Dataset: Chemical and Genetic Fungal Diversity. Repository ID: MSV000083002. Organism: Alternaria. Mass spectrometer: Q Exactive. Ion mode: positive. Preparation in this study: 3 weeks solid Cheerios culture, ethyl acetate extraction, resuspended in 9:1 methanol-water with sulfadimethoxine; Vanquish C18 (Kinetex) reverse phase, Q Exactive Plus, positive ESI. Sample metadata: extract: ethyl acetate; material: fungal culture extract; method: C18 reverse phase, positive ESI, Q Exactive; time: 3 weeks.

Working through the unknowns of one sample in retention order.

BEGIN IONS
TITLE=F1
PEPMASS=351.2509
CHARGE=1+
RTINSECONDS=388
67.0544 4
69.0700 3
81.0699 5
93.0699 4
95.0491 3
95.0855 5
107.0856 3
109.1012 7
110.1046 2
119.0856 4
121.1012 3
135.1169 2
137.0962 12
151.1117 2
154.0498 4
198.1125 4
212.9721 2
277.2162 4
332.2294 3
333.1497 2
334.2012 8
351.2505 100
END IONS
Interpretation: Fragments with one fitting formula: 151.1117 C10H15O+, 137.0962 C9H13O+, 135.1169 C10H15+, 121.1012 C9H13+, 119.0856 C9H11+, 109.1012 C8H13+, 107.0856 C8H11+, 95.0855 C7H11+, 95.0491 C6H7O+, 93.0699 C7H9+, 81.0699 C6H9+, 69.0700 C5H9+, 67.0544 C5H7+. No confident formula. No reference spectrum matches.

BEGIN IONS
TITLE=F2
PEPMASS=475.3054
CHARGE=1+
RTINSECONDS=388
69.0700 51 C5H9+
81.0699 21 C6H9+
83.0855 25 C6H11+
95.0856 25 C7H11+
107.0855 39 C8H11+
109.1012 15 C8H13+
119.0855 19 C9H11+
121.1012 20 C9H13+
123.1168 19 C9H15+
133.1012 16 C10H13+
135.1170 15 C10H15+
147.1168 21 C11H15+
161.1325 18 C12H17+
191.1068 38 C12H15O2+
378.0508 100
392.0655 15
420.0981 22
434.1132 97
435.1169 16
439.2840 19 C28H39O4+
457.2950 31 C28H41O5+
475.3062 61 precursor
END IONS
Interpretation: Best ion formula, uncertain: C28H43O6+.

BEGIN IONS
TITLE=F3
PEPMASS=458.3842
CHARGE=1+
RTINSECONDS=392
60.0447 100 C2H6NO+
69.0700 6 C5H9+
81.0699 5 C6H9+
83.0855 6 C6H11+
95.0856 8 C7H11+
97.1012 5 C7H13+
109.1012 4 C8H13+
173.0963 6 C12H13O+
184.1333 13 C10H18NO2+
191.1067 26 C12H15O2+
202.1438 70 C10H20NO3+
203.1473 5
252.2684 4 C17H34N+
264.2685 5 C18H34N+
270.2792 6 C17H36NO+
282.2791 42 C18H36NO+
283.2827 5
296.0653 5
300.2896 55 C18H38NO2+
301.2927 6
440.3736 6 C26H50NO4+
458.3839 94 precursor
END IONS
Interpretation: Tentatively the lipid Cer 26:0;O5 (C26H53NO6, [M+H-H2O]+).

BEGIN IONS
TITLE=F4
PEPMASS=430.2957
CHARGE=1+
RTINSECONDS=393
121.0648 12 C8H9O+
161.1325 18 C12H17+
165.0910 10 C10H13O2+
170.1176 29 C9H16NO2+
179.1067 12 C11H15O2+
182.1176 25 C10H16NO2+
213.1638 13 C16H21+
214.1074 99 C10H16NO4+
215.1794 13 C16H23+
231.1744 16 C16H23O+
253.1951 19 C19H25+
269.1902 10 C19H25O+
271.2058 42 C19H27O+
315.2321 11 C21H31O2+
316.2289 10
340.2268 11 C22H30NO2+
358.2376 12 C22H32NO3+
394.2751 18 C26H36NO2+
411.2891 46
412.2863 100
413.3025 38
430.2996 23 precursor
END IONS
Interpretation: Tentatively CCC(C)c1c(O)c(C(=O)C2C3C(C)CC(C)CC3C=CC2C2(C)OC2C)c(O)n1C (C26H39NO4, [M+H]+).
Ranked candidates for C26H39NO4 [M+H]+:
  CCC(C)c1c(O)c(C(=O)C2C3C(C)CC(C)CC3C=CC2C2(C)OC2C)c(O)n1C: 55%
  C=C(C(C)O)C1C=CC2CC(C)CC(C)C2C1C(O)=C1C(=O)C(C(C)CC)N(C)C1=O: 6%
  CC1=CC2CC(C)CC(C)C2C(C(=O)C2=C(O)C(C(C)C)N(C)C2=O)C1C1(C)OC1C: 5%
  CC(C)CC1C(=O)C(=C(O)C2C3C(C)CC(C)CC3C=CC2C2(C)OC2C)C(=O)N1C: 3%
  something else: 31%

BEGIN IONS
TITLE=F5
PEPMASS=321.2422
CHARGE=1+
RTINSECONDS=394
69.0700 3 C5H9+
71.0856 3 C5H11+
81.0699 3 C6H9+
93.0699 2 C7H9+
95.0855 4 C7H11+
99.0805 2 C6H11O+
107.0855 2 C8H11+
109.0648 3 C7H9O+
109.1012 2 C8H13+
119.0855 2 C9H11+
121.1012 3 C9H13+
123.0804 16 C8H11O+
179.1430 45 C12H19O+
180.1463 3
265.1798 17 C16H25O3+
266.1833 2
303.2315 5 C20H31O2+
321.2421 100 precursor
END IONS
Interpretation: Tentatively the lipid FA 20:4;O (C20H32O3, [M+H]+).

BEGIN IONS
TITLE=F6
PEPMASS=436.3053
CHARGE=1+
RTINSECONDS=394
69.0700 24 C5H9+
81.0699 16 C6H9+
93.0699 8 C7H9+
95.0855 16 C7H11+
107.0491 9 C7H7O+
107.0856 12 C8H11+
109.1012 12 C8H13+
119.0857 8 C9H11+
121.1011 13 C9H13+
123.0440 18 C7H7O2+
135.1169 11 C10H15+
163.1118 8 C11H15O+
191.1796 10 C14H23+
203.1065 6 C13H15O2+
225.1276 6 C16H17O+
251.2003 18 C16H27O2+
295.2054 8
313.2159 9
355.2256 7
373.2373 19 C23H33O4+
391.2477 100 C23H35O5+
392.2516 14
END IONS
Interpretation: C25H42NO5+; most likely C25H38O5 as [M+NH4]+. No structure assigned.

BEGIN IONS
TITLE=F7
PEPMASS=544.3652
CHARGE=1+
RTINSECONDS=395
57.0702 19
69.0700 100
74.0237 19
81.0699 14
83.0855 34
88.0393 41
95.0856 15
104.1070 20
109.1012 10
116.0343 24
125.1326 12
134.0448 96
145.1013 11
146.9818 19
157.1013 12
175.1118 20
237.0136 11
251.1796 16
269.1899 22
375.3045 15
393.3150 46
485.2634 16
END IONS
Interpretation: Fragments with one fitting formula: 157.1013 C12H13+, 145.1013 C11H13+, 125.1326 C9H17+, 116.0343 C4H6NO3+, 109.1012 C8H13+, 104.1070 C5H14NO+, 95.0856 C7H11+, 88.0393 C3H6NO2+, 83.0855 C6H11+, 81.0699 C6H9+, 74.0237 C2H4NO2+, 69.0700 C5H9+, 57.0702 C4H9+. Often a marker: 104.1070 (choline); isomers are possible. Ranked ion formulas (unconfirmed): C29H54NO6S+ 0.11. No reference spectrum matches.

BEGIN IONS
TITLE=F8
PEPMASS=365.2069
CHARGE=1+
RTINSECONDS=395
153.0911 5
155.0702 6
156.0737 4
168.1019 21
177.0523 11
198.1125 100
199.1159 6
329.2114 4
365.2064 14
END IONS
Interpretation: Fragments with one fitting formula: 155.0702 C8H11O3+. Ranked ion formulas (unconfirmed): C19H29N2O5+ 0.26. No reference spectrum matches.
